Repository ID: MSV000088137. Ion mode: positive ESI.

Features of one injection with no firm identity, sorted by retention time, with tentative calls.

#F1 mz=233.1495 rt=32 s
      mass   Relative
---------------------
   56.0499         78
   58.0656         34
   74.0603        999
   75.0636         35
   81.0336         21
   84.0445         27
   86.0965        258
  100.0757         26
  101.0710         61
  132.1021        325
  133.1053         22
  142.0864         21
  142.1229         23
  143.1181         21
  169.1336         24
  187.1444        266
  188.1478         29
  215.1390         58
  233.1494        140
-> Ion C10H21N2O4+, likely [M+H]+ of C10H20N2O4; structure open. Class: Carboxylic acids and derivatives.
Chance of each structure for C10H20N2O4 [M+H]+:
- Threonylleucine, CC(C)CC(NC(=O)C(N)C(C)O)C(=O)O, p=30%
- Thr-Ile, CCC(C)C(NC(=O)C(N)C(C)O)C(=O)O, p=10%
- something else, p=60%
Fragment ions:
- m/z 56.0499 C3H6N+
- m/z 74.0603 C3H8NO+
- m/z 86.0965 C5H12N+
- m/z 101.0710 C4H9N2O+
- m/z 132.1021 C6H14NO2+
- m/z 187.1444 C9H19N2O2+
- m/z 215.1390 C10H19N2O3+
- m/z 233.1494 C10H21N2O4+ (precursor)

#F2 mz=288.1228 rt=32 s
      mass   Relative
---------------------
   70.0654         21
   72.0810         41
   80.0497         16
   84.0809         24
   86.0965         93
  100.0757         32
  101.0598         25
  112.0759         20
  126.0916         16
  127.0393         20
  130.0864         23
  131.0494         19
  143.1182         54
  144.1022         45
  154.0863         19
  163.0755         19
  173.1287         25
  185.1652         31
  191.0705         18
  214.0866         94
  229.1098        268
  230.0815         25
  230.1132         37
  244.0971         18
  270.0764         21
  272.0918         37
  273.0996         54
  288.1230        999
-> Ion formula probably C16H18NO4+.
Fragment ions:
- m/z 70.0654 C4H8N+
- m/z 72.0810 C4H10N+
- m/z 80.0497 C5H6N+
- m/z 84.0809 C5H10N+
- m/z 86.0965 C5H12N+
- m/z 100.0757 C5H10NO+
- m/z 101.0598 C5H9O2+
- m/z 112.0759 C6H10NO+
- m/z 126.0916 C7H12NO+
- m/z 127.0393 C6H7O3+
- m/z 130.0864 C6H12NO2+
- m/z 131.0494 C9H7O+
- m/z 154.0863 C8H12NO2+
- m/z 163.0755 C10H11O2+
- m/z 191.0705 C11H11O3+
- m/z 214.0866 C13H12NO2+
- m/z 229.1098 C14H15NO2+•
- m/z 230.0815 C13H12NO3+
- m/z 244.0971 C14H14NO3+
- m/z 272.0918 C15H14NO4+
- m/z 273.0996 C15H15NO4+•
- m/z 288.1230 C16H18NO4+ (precursor)

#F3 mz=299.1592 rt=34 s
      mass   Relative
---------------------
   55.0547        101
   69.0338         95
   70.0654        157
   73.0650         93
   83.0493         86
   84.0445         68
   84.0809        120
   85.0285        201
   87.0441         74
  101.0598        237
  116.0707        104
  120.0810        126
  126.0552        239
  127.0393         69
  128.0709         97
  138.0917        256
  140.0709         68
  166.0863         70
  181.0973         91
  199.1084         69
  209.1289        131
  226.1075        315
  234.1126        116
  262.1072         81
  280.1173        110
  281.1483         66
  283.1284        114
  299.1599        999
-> Ion formula probably C14H23N2O5+. Another ion of the same compound would help confirm this.
Fragment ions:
- m/z 55.0547 C4H7+
- m/z 69.0338 C4H5O+
- m/z 70.0654 C4H8N+
- m/z 73.0650 C4H9O+
- m/z 83.0493 C5H7O+
- m/z 84.0445 C4H6NO+
- m/z 84.0809 C5H10N+
- m/z 85.0285 C4H5O2+
- m/z 87.0441 C4H7O2+
- m/z 101.0598 C5H9O2+
- m/z 116.0707 C5H10NO2+
- m/z 120.0810 C8H10N+
- m/z 126.0552 C6H8NO2+
- m/z 127.0393 C6H7O3+
- m/z 128.0709 C6H10NO2+
- m/z 138.0917 C8H12NO+
- m/z 140.0709 C7H10NO2+
- m/z 166.0863 C9H12NO2+
- m/z 181.0973 C9H13N2O2+
- m/z 199.1084 C9H15N2O3+
- m/z 209.1289 C11H17N2O2+
- m/z 226.1075 C11H16NO4+
- m/z 234.1126 C13H16NO3+
- m/z 283.1284 C13H19N2O5+
- m/z 299.1599 C14H23N2O5+ (precursor)

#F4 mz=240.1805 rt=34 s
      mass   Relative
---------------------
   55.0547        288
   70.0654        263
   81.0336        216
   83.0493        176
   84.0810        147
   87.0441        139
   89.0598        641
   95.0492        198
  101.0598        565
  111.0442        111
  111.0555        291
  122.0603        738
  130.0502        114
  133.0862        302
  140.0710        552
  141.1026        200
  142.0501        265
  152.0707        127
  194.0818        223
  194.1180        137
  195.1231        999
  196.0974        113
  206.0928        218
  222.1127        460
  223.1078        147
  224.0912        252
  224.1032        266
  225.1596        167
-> Ion formula probably C10H26NO5+.

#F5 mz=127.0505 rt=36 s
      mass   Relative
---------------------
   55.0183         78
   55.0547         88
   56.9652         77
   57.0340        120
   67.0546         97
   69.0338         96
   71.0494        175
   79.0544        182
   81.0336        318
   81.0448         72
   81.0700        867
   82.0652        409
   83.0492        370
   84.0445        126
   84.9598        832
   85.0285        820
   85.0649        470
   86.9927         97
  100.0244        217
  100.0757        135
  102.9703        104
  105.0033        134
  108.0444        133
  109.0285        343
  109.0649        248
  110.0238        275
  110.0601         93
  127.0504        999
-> Ion C5H7N2O2+, likely [M+H]+ of C5H6N2O2; structure open.

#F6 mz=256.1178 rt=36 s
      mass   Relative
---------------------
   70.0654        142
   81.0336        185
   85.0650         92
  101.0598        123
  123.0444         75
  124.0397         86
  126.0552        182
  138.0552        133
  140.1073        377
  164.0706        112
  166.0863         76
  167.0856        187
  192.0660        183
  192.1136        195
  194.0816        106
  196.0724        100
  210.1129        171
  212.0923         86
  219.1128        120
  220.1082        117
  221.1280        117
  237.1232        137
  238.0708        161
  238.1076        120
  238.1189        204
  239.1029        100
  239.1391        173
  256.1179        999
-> Ion formula probably C12H18NO5+.
Fragment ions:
- m/z 70.0654 C4H8N+
- m/z 81.0336 C5H5O+
- m/z 85.0650 C5H9O+
- m/z 101.0598 C5H9O2+
- m/z 123.0444 C7H7O2+
- m/z 124.0397 C6H6NO2+
- m/z 126.0552 C6H8NO2+
- m/z 138.0552 C7H8NO2+
- m/z 140.1073 C8H14NO+
- m/z 164.0706 C9H10NO2+
- m/z 166.0863 C9H12NO2+
- m/z 192.0660 C10H10NO3+
- m/z 194.0816 C10H12NO3+
- m/z 196.0724 C10H12O4+•
- m/z 210.1129 C11H16NO3+
- m/z 212.0923 C10H14NO4+
- m/z 238.1076 C12H16NO4+
- m/z 256.1179 C12H18NO5+ (precursor)

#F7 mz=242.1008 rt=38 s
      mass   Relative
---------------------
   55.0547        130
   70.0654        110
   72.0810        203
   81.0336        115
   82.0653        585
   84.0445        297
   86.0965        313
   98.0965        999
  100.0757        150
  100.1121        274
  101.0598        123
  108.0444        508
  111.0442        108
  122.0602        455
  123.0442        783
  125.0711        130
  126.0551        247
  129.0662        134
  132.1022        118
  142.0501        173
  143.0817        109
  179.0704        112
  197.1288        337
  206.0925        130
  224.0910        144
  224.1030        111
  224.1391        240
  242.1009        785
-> Ion formula probably C9H17NNaO5+. This scan alone may not settle the call.
Chance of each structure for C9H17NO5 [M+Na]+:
- pantothenic acid, CC(C)(CO)C(O)C(=O)NCCC(=O)O, p=18%
- something else, p=82%
Fragment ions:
- m/z 55.0547 C4H7+
- m/z 70.0654 C4H8N+
- m/z 72.0810 C4H10N+
- m/z 81.0336 C5H5O+
- m/z 82.0653 C5H8N+
- m/z 84.0445 C4H6NO+
- m/z 86.0965 C5H12N+
- m/z 98.0965 C6H12N+
- m/z 100.0757 C5H10NO+
- m/z 100.1121 C6H14N+
- m/z 101.0598 C5H9O2+
- m/z 108.0444 C6H6NO+
- m/z 111.0442 C6H7O2+
- m/z 122.0602 C7H8NO+
- m/z 123.0442 C7H7O2+
- m/z 126.0551 C6H8NO2+
- m/z 132.1022 C6H14NO2+
- m/z 142.0501 C6H8NO3+
- m/z 242.1009 C9H17NNaO5+ (precursor)

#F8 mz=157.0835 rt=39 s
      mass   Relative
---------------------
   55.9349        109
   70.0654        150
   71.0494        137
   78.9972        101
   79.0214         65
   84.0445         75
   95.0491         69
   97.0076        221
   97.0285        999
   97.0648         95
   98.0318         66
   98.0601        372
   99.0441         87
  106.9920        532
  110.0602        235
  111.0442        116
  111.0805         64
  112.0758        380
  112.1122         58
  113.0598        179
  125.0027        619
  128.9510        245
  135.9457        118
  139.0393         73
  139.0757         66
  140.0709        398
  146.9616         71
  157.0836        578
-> By mass alone: 113.0598 C6H9O2+, 112.0758 C6H10NO+, 111.0442 C6H7O2+, 110.0602 C6H8NO+, 99.0441 C5H7O2+, 98.0601 C5H8NO+, 97.0285 C5H5O2+, 84.0445 C4H6NO+. No confident formula. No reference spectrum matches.

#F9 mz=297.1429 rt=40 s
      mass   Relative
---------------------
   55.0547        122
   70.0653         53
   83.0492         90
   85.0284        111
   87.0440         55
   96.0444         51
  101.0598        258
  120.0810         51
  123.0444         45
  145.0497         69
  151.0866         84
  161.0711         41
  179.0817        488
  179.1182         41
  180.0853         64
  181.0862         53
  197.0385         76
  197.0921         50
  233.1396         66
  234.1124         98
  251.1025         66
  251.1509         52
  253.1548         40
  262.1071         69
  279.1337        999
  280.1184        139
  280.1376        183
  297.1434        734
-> Mass differences fit H2O to 279.1337. By mass alone: 151.0866 C8H11N2O+, 145.0497 C6H9O4+, 120.0810 C8H10N+, 101.0598 C5H9O2+, 96.0444 C5H6NO+, 87.0440 C4H7O2+, 85.0284 C4H5O2+, 83.0492 C5H7O+, 70.0653 C4H8N+, 55.0547 C4H7+. No confident formula. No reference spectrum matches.

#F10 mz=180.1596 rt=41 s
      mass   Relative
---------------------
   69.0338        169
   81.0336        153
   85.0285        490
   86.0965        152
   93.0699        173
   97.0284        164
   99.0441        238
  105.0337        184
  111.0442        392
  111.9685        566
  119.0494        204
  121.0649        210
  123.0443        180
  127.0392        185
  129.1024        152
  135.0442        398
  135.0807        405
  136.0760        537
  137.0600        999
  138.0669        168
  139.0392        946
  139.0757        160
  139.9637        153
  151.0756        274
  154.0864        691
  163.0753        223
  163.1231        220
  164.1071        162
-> No confident formula. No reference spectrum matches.

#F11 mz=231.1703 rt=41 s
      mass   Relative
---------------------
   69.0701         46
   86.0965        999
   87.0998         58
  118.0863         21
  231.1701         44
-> Tentatively H-Ile-Val-OH, CCC(C)C(N)C(=O)NC(C(=O)O)C(C)C or a related isomer (C11H22N2O3, [M+H]+). Class: Carboxylic acids and derivatives.
Chance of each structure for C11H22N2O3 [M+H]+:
- H-Ile-Val-OH, CCC(C)C(N)C(=O)NC(C(=O)O)C(C)C, p=52%
- Leucylvaline, CC(C)CC(N)C(=O)NC(C(=O)O)C(C)C, p=6%
- something else, p=42%
Fragment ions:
- m/z 69.0701 C5H9+
- m/z 86.0965 C5H12N+
- m/z 231.1701 C11H23N2O3+ (precursor)

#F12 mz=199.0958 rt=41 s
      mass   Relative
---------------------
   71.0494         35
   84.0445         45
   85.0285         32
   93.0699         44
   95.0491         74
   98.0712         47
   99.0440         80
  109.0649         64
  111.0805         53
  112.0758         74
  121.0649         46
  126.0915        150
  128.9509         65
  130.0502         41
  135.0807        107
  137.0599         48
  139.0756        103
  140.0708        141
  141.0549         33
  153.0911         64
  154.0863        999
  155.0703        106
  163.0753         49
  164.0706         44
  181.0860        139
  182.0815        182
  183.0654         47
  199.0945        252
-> Ion formula probably C10H15O4+. This scan alone may not settle the call. Much of the strong signal is not assigned to this ion.

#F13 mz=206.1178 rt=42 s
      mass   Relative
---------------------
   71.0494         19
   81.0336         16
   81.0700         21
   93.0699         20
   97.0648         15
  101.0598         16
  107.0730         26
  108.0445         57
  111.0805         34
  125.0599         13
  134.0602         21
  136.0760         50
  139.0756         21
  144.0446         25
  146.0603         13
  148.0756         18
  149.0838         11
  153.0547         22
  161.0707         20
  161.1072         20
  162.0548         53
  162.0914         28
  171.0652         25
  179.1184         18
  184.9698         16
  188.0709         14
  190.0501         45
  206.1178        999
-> Ion C12H16NO2+, likely [M+H]+ of C12H15NO2; structure open.
Fragment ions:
- m/z 71.0494 C4H7O+
- m/z 81.0336 C5H5O+
- m/z 81.0700 C6H9+
- m/z 93.0699 C7H9+
- m/z 97.0648 C6H9O+
- m/z 101.0598 C5H9O2+
- m/z 107.0730 C7H9N+•
- m/z 108.0445 C6H6NO+
- m/z 111.0805 C7H11O+
- m/z 125.0599 C7H9O2+
- m/z 134.0602 C8H8NO+
- m/z 136.0760 C8H10NO+
- m/z 139.0756 C8H11O2+
- m/z 144.0446 C9H6NO+
- m/z 146.0603 C9H8NO+
- m/z 148.0756 C9H10NO+
- m/z 149.0838 C9H11NO+•
- m/z 162.0548 C9H8NO2+
- m/z 162.0914 C10H12NO+
- m/z 206.1178 C12H16NO2+ (precursor)

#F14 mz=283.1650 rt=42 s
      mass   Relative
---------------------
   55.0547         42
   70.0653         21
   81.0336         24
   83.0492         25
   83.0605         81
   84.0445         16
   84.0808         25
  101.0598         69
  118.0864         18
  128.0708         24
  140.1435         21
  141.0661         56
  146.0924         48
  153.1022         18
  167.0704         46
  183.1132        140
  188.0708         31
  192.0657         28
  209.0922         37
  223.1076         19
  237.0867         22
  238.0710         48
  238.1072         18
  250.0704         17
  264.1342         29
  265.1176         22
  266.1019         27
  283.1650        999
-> Ion formula probably C14H23N2O4+. This scan alone may not settle the call.
Fragment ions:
- m/z 55.0547 C4H7+
- m/z 70.0653 C4H8N+
- m/z 81.0336 C5H5O+
- m/z 83.0492 C5H7O+
- m/z 83.0605 C4H7N2+
- m/z 84.0445 C4H6NO+
- m/z 84.0808 C5H10N+
- m/z 101.0598 C5H9O2+
- m/z 118.0864 C5H12NO2+
- m/z 128.0708 C6H10NO2+
- m/z 140.1435 C9H18N+
- m/z 141.0661 C6H9N2O2+
- m/z 153.1022 C8H13N2O+
- m/z 167.0704 C9H11O3+
- m/z 183.1132 C9H15N2O2+
- m/z 188.0708 C11H10NO2+
- m/z 209.0922 C10H13N2O3+
- m/z 223.1076 C11H15N2O3+
- m/z 238.1072 C12H16NO4+
- m/z 283.1650 C14H23N2O4+ (precursor)

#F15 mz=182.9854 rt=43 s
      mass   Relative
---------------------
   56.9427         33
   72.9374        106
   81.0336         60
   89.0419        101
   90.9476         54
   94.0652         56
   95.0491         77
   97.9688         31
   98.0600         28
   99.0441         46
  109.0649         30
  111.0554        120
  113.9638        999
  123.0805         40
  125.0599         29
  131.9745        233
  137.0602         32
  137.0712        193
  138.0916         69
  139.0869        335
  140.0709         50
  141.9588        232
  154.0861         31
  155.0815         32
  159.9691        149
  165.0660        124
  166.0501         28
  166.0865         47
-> Likely iron adduct ion: FeC5H7N2O2+.

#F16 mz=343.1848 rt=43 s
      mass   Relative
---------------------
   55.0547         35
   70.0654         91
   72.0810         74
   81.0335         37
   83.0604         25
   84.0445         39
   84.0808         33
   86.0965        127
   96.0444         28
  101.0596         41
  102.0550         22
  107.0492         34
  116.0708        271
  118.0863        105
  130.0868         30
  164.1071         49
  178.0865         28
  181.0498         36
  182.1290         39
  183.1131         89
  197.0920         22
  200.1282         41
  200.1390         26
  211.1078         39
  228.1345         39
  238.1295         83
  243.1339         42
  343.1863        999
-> Ion formula probably C16H27N2O6+. This scan alone may not settle the call.
Fragment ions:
- m/z 55.0547 C4H7+
- m/z 70.0654 C4H8N+
- m/z 72.0810 C4H10N+
- m/z 81.0335 C5H5O+
- m/z 83.0604 C4H7N2+
- m/z 84.0445 C4H6NO+
- m/z 84.0808 C5H10N+
- m/z 86.0965 C5H12N+
- m/z 96.0444 C5H6NO+
- m/z 101.0596 C5H9O2+
- m/z 102.0550 C4H8NO2+
- m/z 107.0492 C7H7O+
- m/z 116.0708 C5H10NO2+
- m/z 118.0863 C5H12NO2+
- m/z 130.0868 C6H12NO2+
- m/z 164.1071 C10H14NO+
- m/z 178.0865 C10H12NO2+
- m/z 181.0498 C9H9O4+
- m/z 183.1131 C9H15N2O2+
- m/z 197.0920 C9H13N2O3+
- m/z 200.1282 C10H18NO3+
- m/z 211.1078 C10H15N2O3+
- m/z 238.1295 C9H20NO6+
- m/z 243.1339 C11H19N2O4+
- m/z 343.1863 C16H27N2O6+ (precursor)

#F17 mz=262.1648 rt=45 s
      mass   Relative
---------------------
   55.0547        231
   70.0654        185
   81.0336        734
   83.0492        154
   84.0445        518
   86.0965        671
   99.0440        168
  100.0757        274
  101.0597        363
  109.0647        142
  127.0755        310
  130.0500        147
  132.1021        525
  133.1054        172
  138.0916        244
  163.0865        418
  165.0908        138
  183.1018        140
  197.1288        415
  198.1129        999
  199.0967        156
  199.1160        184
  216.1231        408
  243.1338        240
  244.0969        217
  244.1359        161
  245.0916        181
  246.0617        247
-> Ion formula probably C12H24NO5+. This scan alone may not settle the call.
Fragment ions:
- m/z 55.0547 C4H7+
- m/z 70.0654 C4H8N+
- m/z 81.0336 C5H5O+
- m/z 83.0492 C5H7O+
- m/z 84.0445 C4H6NO+
- m/z 86.0965 C5H12N+
- m/z 99.0440 C5H7O2+
- m/z 100.0757 C5H10NO+
- m/z 101.0597 C5H9O2+
- m/z 109.0647 C7H9O+
- m/z 127.0755 C7H11O2+
- m/z 130.0500 C5H8NO3+
- m/z 132.1021 C6H14NO2+
- m/z 138.0916 C8H12NO+
- m/z 183.1018 C10H15O3+
- m/z 198.1129 C10H16NO3+
- m/z 199.0967 C10H15O4+
- m/z 216.1231 C10H18NO4+

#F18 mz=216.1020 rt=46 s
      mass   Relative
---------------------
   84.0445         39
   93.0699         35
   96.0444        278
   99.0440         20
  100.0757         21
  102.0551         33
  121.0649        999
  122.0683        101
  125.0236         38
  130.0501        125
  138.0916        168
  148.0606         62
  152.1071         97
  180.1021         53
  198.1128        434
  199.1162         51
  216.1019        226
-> Ion formula probably C13H14NO2+.
Fragment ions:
- m/z 96.0444 C5H6NO+
- m/z 121.0649 C8H9O+
- m/z 216.1019 C13H14NO2+ (precursor)

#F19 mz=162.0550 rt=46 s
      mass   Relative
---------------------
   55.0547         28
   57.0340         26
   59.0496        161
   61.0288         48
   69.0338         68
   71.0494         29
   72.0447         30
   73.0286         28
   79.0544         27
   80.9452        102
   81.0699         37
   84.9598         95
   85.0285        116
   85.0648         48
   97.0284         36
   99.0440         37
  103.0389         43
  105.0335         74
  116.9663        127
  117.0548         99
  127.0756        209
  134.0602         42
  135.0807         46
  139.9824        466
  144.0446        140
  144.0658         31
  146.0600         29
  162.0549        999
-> Ion C9H8NO2+, likely [M+H]+ of C9H7NO2; structure open.
